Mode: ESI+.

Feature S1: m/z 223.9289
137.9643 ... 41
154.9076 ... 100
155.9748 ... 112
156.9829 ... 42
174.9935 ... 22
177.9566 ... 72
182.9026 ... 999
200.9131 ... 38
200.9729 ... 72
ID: Likely inorganic or metal-containing ion. Retention time: 0.6 min.

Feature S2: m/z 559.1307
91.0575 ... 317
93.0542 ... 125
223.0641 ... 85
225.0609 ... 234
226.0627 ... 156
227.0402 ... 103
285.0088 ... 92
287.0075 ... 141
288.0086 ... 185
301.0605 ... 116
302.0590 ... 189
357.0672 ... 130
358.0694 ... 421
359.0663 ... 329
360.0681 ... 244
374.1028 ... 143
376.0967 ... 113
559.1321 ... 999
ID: Small ions: 93.0542 C3H9O3+. Retention time: 11.3 min.

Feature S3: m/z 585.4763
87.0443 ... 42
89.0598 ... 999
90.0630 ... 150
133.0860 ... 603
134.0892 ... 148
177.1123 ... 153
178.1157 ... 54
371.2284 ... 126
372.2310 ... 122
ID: Tentatively CCCCCCCCOCCOCCOCCOCCOCCOCCOCCOCCOCCCCCC or a related isomer (C30H62O9, [M+NH4]+). Class: Organooxygen compounds. The selected precursor is its M+1 isotope peak. Retention time: 11.3 min.

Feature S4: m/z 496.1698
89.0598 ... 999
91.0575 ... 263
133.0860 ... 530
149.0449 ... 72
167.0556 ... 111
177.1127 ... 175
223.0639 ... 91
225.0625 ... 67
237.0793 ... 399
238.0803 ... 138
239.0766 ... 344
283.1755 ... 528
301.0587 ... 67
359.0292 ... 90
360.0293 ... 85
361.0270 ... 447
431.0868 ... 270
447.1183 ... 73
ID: Small ions: 133.0860 C6H13O3+, 89.0598 C4H9O2+. Retention time: 11.5 min.

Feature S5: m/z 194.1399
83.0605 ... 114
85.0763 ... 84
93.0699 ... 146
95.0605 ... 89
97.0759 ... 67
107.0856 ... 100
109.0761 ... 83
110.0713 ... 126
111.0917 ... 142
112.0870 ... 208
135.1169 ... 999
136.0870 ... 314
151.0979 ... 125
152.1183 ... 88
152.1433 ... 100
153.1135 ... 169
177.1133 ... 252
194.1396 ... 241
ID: C9H16N5+; most likely C9H15N5 as [M+H]+. No structure assigned. Retention time: 12.1 min.
Peaks: m/z 194.1396 C9H16N5+ precursor; m/z 153.1135 C7H13N4+ loss of C2H3N; m/z 152.1183 C8H14N3+ loss of CH2N2; m/z 151.0979 C7H11N4+ loss of C2H5N; m/z 136.0870 C7H10N3+ loss of C2H6N2; m/z 112.0870 C5H10N3+ loss of C4H6N2; m/z 111.0917 C6H11N2+ loss of C3H5N3; m/z 110.0713 C5H8N3+ loss of C4H8N2; m/z 109.0761 C6H9N2+ loss of C3H7N3; m/z 97.0759 C5H9N2+ loss of C4H7N3; m/z 95.0605 C5H7N2+ loss of C4H9N3; m/z 85.0763 C4H9N2+; m/z 83.0605 C4H7N2+

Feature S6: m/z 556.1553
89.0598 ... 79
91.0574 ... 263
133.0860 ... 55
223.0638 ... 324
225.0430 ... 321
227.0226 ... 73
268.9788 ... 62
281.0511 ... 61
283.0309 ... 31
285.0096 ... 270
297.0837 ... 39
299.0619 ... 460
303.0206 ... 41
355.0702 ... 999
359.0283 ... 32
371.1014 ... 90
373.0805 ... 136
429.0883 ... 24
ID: Likely siloxane background ion. Retention time: 10.8 min.

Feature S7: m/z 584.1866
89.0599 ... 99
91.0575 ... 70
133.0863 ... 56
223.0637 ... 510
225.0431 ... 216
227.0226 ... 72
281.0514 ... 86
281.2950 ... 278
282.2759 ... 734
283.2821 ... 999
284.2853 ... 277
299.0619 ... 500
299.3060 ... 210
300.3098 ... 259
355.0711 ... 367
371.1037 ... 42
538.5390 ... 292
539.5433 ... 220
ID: Likely siloxane background ion. A better scan would help confirm this. Retention time: 10.7 min.

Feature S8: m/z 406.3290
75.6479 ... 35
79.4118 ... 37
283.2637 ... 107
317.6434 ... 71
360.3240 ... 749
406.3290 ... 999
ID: C23H45NNaO3+; most likely C23H45NO3 as [M+Na]+. No structure assigned. This ion alone may not settle the call. Retention time: 11.5 min.
Peaks: m/z 406.3290 C23H45NNaO3+ precursor; m/z 360.3240 C22H43NNaO+ loss of CH2O2; m/z 283.2637 C18H35O2+

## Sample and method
Instrument: Q Exactive
Study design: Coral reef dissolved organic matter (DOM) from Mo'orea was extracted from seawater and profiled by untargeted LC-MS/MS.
Method: Q Exactive LC-MS/MS, PPL extract
Run type: blank
Study: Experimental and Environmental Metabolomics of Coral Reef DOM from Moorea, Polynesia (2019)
